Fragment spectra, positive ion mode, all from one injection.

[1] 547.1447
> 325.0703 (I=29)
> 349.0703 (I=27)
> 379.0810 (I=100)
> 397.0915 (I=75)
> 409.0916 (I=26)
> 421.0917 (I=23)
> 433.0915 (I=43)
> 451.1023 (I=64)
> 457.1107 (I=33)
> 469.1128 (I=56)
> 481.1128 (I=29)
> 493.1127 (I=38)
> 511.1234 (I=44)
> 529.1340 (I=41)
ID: Composition C26H27O13+; not identified further. RT = 240 s

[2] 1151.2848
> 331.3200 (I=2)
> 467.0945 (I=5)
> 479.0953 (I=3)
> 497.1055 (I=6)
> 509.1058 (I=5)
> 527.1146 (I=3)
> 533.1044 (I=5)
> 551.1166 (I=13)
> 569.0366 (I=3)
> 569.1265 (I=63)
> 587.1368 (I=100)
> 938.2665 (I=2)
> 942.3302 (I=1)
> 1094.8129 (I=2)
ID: Composition C52H56NaO28+; not identified further. Some main peaks are unassigned, so the spectrum may be mixed. RT = 228 s

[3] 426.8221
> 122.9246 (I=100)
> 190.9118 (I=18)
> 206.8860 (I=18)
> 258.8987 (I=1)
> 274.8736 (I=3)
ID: Reads as inorganic or metal-containing ion. Confidence 0.80. RT = 108 s

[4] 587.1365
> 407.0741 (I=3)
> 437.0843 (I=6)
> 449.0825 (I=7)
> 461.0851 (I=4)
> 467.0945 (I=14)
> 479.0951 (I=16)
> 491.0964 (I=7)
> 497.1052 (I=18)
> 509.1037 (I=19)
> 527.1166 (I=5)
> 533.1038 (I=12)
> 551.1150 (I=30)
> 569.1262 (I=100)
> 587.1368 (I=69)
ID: [M+Na]+ of C26H28O14; best candidate, uncertain: Schaftoside, O=c1cc(-c2ccc(O)cc2)oc2c(C3OCC(O)C(O)C3O)c(O)c(C3OC(CO)C(O)C(O)C3O)c(O)c12. RT = 229 s

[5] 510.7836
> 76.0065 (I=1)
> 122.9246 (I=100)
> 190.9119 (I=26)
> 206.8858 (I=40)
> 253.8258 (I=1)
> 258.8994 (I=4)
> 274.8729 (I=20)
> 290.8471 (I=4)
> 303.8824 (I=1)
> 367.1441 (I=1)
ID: Reads as inorganic or metal-containing ion. Confidence 0.80. RT = 108 s

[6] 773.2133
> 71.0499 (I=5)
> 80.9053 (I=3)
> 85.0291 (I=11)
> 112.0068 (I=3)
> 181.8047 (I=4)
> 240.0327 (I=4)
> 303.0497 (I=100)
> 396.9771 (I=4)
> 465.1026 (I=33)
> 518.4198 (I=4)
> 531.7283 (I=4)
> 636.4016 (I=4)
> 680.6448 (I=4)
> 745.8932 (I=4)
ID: Ion C33H41O21+, likely [M+H]+ of C33H40O21; structure open. Likely class: Flavonoids. Confidence 0.98. RT = 209 s.
Assigned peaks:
- m/z 465.1026 C21H21O12+
- m/z 303.0497 C15H11O7+
- m/z 85.0291 C4H5O2+
- m/z 71.0499 C4H7O+
Structure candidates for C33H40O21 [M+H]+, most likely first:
- 8% CC1OC(OC2C(Oc3c(-c4ccc(O)c(O)c4)oc4cc(OC5OC(CO)C(O)C(O)C5O)cc(O)c4c3=O)OC(CO)C(O)C2O)C(O)C(O)C1O
- 4% CC1OC(OCC2OC(Oc3c(-c4ccc(O)cc4)oc4cc(O)c(OC5OC(CO)C(O)C(O)C5O)c(O)c4c3=O)C(O)C(O)C2O)C(O)C(O)C1O
- 3% CC1OC(OCC2OC(Oc3cc(O)c4c(=O)c(OC5OC(CO)C(O)C(O)C5O)c(-c5ccc(O)c(O)c5)oc4c3)C(O)C(O)C2O)C(O)C(O)C1O
- 85% other

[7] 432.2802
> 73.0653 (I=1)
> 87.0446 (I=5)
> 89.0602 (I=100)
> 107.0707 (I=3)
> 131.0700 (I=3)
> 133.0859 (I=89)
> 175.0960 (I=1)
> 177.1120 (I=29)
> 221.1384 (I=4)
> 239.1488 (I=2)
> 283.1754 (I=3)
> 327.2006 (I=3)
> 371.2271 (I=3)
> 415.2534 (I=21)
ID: Likely Nonaethylene glycol, OCCOCCOCCOCCOCCOCCOCCOCCOCCO (C18H38O10, [M+NH4]+). Likely class: Organooxygen compounds. Confidence 0.88. RT = 233 s.
Assigned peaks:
- m/z 221.1384 C10H21O5+ from *CCOCCOCCOCCOCCO
- m/z 177.1120 C8H17O4+ from *CCOCCOCCOCCO
- m/z 133.0859 C6H13O3+ from *CCOCCOCCO
- m/z 89.0602 C4H9O2+ from *CCOCCO
- m/z 87.0446 C4H7O2+
Structure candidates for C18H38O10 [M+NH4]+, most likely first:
- 88% Nonaethylene glycol, OCCOCCOCCOCCOCCOCCOCCOCCOCCO
- 12% other

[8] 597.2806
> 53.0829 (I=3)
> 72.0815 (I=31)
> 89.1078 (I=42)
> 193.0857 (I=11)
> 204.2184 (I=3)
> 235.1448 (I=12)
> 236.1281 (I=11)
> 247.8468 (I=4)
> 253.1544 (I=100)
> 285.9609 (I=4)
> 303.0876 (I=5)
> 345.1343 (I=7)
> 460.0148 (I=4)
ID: Best ion formula, uncertain: C32H41N2O9+. A better scan would help confirm this. Confidence 0.73. RT = 258 s.
Assigned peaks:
- m/z 345.1343 C19H21O6+
- m/z 303.0876 C16H15O6+
- m/z 253.1544 C13H21N2O3+
- m/z 236.1281 C13H18NO3+
- m/z 235.1448 C13H19N2O2+
- m/z 193.0857 C11H13O3+
- m/z 89.1078 C4H13N2+
- m/z 72.0815 C4H10N+

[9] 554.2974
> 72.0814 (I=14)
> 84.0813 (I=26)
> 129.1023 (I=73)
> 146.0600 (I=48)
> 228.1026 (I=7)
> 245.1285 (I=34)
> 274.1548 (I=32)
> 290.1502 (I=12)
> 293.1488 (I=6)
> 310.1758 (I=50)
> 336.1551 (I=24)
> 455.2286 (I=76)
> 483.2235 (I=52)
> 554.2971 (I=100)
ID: Best ion formula, uncertain: C29H40N5O6+. Confidence 0.69. RT = 228 s.
Assigned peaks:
- m/z 554.2971 C29H40N5O6+ precursor
- m/z 290.1502 C15H20N3O3+
- m/z 274.1548 C15H20N3O2+
- m/z 245.1285 C14H17N2O2+
- m/z 228.1026 C14H14NO2+
- m/z 146.0600 C9H8NO+
- m/z 129.1023 C6H13N2O+
- m/z 84.0813 C5H10N+
- m/z 72.0814 C4H10N+

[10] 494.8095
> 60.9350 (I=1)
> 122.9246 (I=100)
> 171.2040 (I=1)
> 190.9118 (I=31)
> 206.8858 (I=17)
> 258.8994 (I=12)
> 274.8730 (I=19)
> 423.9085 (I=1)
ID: Reads as inorganic or metal-containing ion. Confidence 0.80. RT = 108 s

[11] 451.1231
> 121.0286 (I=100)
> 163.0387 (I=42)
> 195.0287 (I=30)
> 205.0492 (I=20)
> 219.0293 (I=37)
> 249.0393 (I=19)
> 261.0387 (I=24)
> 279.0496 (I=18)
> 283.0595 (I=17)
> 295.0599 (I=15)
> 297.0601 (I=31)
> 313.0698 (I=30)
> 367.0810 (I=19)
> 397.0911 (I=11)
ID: [M+H]+ of C21H22O11; best candidate, uncertain: 6C-glucosyl-2-hydroxynaringenin, O=C(CC(=O)c1c(O)cc(O)c(C2OC(CO)C(O)C(O)C2O)c1O)c1ccc(O)cc1. Confidence 0.55. RT = 243 s.
Assigned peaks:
- m/z 249.0393 C12H9O6+
- m/z 219.0293 C11H7O5+
- m/z 205.0492 C11H9O4+
- m/z 195.0287 C9H7O5+
- m/z 163.0387 C9H7O3+
- m/z 121.0286 C7H5O2+
Structure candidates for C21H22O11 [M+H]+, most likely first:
- 55% 6C-glucosyl-2-hydroxynaringenin, O=C(CC(=O)c1c(O)cc(O)c(C2OC(CO)C(O)C(O)C2O)c1O)c1ccc(O)cc1
- 5% O=C1CC(O)(c2ccc(O)cc2)Oc2c1c(O)cc(O)c2C1OC(CO)C(O)C(O)C1O
- 40% other

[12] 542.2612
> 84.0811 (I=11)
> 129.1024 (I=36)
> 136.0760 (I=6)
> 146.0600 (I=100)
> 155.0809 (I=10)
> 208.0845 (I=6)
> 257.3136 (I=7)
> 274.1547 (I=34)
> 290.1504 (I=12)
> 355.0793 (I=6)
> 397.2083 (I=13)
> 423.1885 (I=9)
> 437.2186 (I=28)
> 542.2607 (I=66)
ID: By mass alone: 146.0600 C9H8NO+, 136.0760 C8H10NO+, 129.1024 C6H13N2O+, 84.0811 C5H10N+. RT = 217 s

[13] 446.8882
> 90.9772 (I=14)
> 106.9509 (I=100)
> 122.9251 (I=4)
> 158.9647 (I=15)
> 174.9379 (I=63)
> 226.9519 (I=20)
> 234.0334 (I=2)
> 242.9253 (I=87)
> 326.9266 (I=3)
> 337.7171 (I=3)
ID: Reads as inorganic or metal-containing ion. Confidence 0.80. RT = 107 s

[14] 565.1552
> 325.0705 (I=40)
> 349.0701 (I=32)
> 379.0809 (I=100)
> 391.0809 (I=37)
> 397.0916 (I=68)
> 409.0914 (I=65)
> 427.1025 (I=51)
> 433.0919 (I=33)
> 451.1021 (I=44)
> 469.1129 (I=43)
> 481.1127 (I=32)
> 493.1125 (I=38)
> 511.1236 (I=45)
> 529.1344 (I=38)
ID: Composition C26H29O14+; not identified further. RT = 220 s

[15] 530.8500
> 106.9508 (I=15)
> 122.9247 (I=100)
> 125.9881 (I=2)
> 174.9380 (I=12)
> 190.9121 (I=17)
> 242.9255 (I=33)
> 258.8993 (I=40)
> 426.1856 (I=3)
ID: Reads as inorganic or metal-containing ion. Confidence 0.80. RT = 107 s

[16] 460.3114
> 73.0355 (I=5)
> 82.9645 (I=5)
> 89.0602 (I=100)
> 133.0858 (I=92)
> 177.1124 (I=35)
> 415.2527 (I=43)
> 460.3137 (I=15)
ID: [M+NH4]+ of C20H42O10; best candidate, uncertain: PEG-10EO, CCOCCOCCOCCOCCOCCOCCOCCOCCOCCO. Likely class: Organooxygen compounds. Confidence 0.53. RT = 234 s.
Assigned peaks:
- m/z 460.3137 C20H46NO10+ precursor
- m/z 177.1124 C8H17O4+
- m/z 133.0858 C6H13O3+
- m/z 89.0602 C4H9O2+
Structure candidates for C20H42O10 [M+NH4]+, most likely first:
- 53% PEG-10EO, CCOCCOCCOCCOCCOCCOCCOCCOCCOCCO
- 47% other

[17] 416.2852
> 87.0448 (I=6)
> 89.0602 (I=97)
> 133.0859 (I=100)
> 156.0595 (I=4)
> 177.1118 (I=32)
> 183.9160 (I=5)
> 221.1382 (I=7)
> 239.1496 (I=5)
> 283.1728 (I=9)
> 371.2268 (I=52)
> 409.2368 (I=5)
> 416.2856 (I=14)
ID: Ion C18H42NO9+, likely [M+NH4]+ of C18H38O9; structure open. Likely class: Organooxygen compounds. Confidence 0.83. RT = 225 s.
Assigned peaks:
- m/z 416.2856 C18H42NO9+ precursor
- m/z 239.1496 C10H23O6+
- m/z 221.1382 C10H21O5+
- m/z 177.1118 C8H17O4+
- m/z 133.0859 C6H13O3+
- m/z 89.0602 C4H9O2+
- m/z 87.0448 C4H7O2+
Structure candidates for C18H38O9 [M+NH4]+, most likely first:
- 41% 3,6,9,12,15,18,21,24-octaoxahexacosan-1-ol, CCOCCOCCOCCOCCOCCOCCOCCOCCO
- 59% other

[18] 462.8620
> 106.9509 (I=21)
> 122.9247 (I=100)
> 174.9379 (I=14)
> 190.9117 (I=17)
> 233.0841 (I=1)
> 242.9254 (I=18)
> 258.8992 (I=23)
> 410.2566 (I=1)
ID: Reads as inorganic or metal-containing ion. Confidence 0.80. RT = 106 s

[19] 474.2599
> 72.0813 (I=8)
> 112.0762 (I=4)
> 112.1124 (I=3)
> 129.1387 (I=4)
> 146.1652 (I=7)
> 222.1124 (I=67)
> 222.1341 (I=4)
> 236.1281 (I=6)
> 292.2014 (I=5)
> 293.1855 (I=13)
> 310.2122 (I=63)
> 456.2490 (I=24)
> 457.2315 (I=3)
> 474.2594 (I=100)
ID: Tentatively NCCCN(CCCCNC(=O)CCc1ccc(O)c(O)c1)C(=O)CCc1ccc(O)c(O)c1 or a related isomer (C25H35N3O6, [M+H]+). RT = 181 s

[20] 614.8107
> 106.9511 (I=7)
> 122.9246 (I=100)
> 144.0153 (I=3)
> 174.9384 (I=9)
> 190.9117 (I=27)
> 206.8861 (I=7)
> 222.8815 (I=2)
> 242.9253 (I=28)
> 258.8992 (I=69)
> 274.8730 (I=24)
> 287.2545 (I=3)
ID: Reads as inorganic or metal-containing ion. Confidence 0.80. RT = 107 s

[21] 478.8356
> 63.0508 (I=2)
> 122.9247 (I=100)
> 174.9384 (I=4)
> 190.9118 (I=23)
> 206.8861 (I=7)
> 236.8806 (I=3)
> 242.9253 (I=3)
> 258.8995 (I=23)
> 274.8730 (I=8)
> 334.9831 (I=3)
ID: Reads as inorganic or metal-containing ion. Confidence 0.80. RT = 108 s

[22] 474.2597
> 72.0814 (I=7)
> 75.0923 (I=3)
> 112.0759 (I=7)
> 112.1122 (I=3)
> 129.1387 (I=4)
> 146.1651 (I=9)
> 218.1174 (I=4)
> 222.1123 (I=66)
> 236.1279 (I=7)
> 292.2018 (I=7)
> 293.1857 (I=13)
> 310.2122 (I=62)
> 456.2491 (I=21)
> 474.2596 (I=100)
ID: Tentatively NCCCN(CCCCNC(=O)CCc1ccc(O)c(O)c1)C(=O)CCc1ccc(O)c(O)c1 or a related isomer (C25H35N3O6, [M+H]+). Likely class: Phenols. Confidence 0.52. RT = 224 s.
Assigned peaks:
- m/z 474.2596 C25H36N3O6+ precursor
- m/z 456.2491 C25H34N3O5+
- m/z 292.2018 C16H26N3O2+
- m/z 236.1279 C13H18NO3+
- m/z 222.1123 C12H16NO3+
- m/z 218.1174 C13H16NO2+
- m/z 146.1651 C7H20N3+
- m/z 129.1387 C7H17N2+
- m/z 112.0759 C6H10NO+
- m/z 75.0923 C3H11N2+
- m/z 72.0814 C4H10N+
Structure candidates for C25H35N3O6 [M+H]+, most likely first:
- 20% NCCCN(CCCCNC(=O)CCc1ccc(O)c(O)c1)C(=O)CCc1ccc(O)c(O)c1
- 17% Di-dihydrocaffeoyl spermidine, O=C(CCc1ccc(O)c(O)c1)NCCCCNCCCNC(=O)CCc1ccc(O)c(O)c1
- 10% NCCCNCCCCN(C(=O)CCc1ccc(O)c(O)c1)C(=O)CCc1ccc(O)c(O)c1
- 10% NCCCCN(CCCNC(=O)CCc1ccc(O)c(O)c1)C(=O)CCc1ccc(O)c(O)c1
- 43% other

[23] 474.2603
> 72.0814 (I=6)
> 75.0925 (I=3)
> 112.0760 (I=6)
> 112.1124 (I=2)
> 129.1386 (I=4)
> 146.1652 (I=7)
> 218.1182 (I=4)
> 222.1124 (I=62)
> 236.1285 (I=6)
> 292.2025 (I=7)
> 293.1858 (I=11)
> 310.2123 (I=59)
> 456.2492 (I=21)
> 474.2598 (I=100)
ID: Tentatively NCCCN(CCCCNC(=O)CCc1ccc(O)c(O)c1)C(=O)CCc1ccc(O)c(O)c1 or a related isomer (C25H35N3O6, [M+H]+). Likely class: Phenols. Confidence 0.52. RT = 124 s.
Assigned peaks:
- m/z 474.2598 C25H36N3O6+ precursor
- m/z 456.2492 C25H34N3O5+
- m/z 310.2123 C16H28N3O3+
- m/z 293.1858 C16H25N2O3+
- m/z 292.2025 C16H26N3O2+
- m/z 236.1285 C13H18NO3+
- m/z 222.1124 C12H16NO3+
- m/z 218.1182 C13H16NO2+
- m/z 146.1652 C7H20N3+
- m/z 129.1386 C7H17N2+
- m/z 112.1124 C7H14N+
- m/z 112.0760 C6H10NO+
- m/z 75.0925 C3H11N2+
- m/z 72.0814 C4H10N+
Structure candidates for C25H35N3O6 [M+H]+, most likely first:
- 20% NCCCN(CCCCNC(=O)CCc1ccc(O)c(O)c1)C(=O)CCc1ccc(O)c(O)c1
- 17% Di-dihydrocaffeoyl spermidine, O=C(CCc1ccc(O)c(O)c1)NCCCCNCCCNC(=O)CCc1ccc(O)c(O)c1
- 10% NCCCNCCCCN(C(=O)CCc1ccc(O)c(O)c1)C(=O)CCc1ccc(O)c(O)c1
- 10% NCCCCN(CCCNC(=O)CCc1ccc(O)c(O)c1)C(=O)CCc1ccc(O)c(O)c1
- 43% other

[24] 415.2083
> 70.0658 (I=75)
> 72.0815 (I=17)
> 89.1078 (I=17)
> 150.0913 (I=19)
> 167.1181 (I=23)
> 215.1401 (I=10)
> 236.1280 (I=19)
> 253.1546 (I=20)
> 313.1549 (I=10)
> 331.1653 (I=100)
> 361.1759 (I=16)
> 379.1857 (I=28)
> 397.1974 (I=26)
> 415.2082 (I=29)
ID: Ion C19H31N2O8+, likely [M+H]+ of C19H30N2O8; structure open. A better scan would help confirm this. Confidence 0.76. RT = 115 s.
Assigned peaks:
- m/z 415.2082 C19H31N2O8+ precursor
- m/z 397.1974 C19H29N2O7+
- m/z 361.1759 C19H25N2O5+
- m/z 331.1653 C18H23N2O4+
- m/z 313.1549 C18H21N2O3+
- m/z 253.1546 C13H21N2O3+
- m/z 236.1280 C13H18NO3+
- m/z 215.1401 C10H19N2O3+
- m/z 167.1181 C9H15N2O+
- m/z 150.0913 C9H12NO+
- m/z 89.1078 C4H13N2+
- m/z 72.0815 C4H10N+
- m/z 70.0658 C4H8N+

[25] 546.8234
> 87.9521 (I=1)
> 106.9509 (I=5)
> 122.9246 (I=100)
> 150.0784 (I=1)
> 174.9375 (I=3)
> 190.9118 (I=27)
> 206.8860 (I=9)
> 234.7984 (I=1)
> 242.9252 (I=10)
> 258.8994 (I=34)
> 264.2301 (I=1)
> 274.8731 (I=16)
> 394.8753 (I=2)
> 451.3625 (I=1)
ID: Reads as inorganic or metal-containing ion. Confidence 0.80. RT = 107 s

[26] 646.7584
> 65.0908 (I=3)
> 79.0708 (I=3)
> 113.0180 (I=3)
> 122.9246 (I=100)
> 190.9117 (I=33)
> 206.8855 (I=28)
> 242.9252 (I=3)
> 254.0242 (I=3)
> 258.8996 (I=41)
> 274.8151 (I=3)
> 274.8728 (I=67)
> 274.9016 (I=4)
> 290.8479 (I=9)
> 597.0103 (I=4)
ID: Reads as inorganic or metal-containing ion. Confidence 0.80. RT = 108 s

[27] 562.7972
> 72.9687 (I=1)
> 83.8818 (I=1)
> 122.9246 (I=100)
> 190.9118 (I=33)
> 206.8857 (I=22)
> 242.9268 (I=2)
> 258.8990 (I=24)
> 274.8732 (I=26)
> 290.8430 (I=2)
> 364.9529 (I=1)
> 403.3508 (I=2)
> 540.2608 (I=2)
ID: Reads as inorganic or metal-containing ion. Confidence 0.80. RT = 108 s

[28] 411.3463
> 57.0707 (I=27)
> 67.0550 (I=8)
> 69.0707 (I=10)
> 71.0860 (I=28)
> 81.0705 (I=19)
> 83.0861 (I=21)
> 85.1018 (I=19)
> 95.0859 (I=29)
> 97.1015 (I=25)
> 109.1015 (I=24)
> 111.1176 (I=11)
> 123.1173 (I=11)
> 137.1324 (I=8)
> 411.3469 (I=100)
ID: Best ion formula, uncertain: C25H47O4+. RT = 48 s.
Assigned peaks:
- m/z 411.3469 C25H47O4+ precursor
- m/z 137.1324 C10H17+
- m/z 123.1173 C9H15+
- m/z 111.1176 C8H15+
- m/z 109.1015 C8H13+
- m/z 97.1015 C7H13+
- m/z 95.0859 C7H11+
- m/z 85.1018 C6H13+
- m/z 83.0861 C6H11+
- m/z 81.0705 C6H9+
- m/z 71.0860 C5H11+
- m/z 69.0707 C5H9+
- m/z 67.0550 C5H7+
- m/z 57.0707 C4H9+

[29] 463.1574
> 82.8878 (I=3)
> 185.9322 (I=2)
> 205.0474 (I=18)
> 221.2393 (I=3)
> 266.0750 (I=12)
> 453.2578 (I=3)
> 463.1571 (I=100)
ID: Composition C21H28NaO10+; not identified further. A better scan would help confirm this. RT = 214 s

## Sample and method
Organism or sample type: Ficus carica
Instrument: Orbitrap Fusion
Material: leaf
Setting: botanical garden, adult live plants
Study: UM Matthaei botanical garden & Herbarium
Tags: Plant peptides
MassIVE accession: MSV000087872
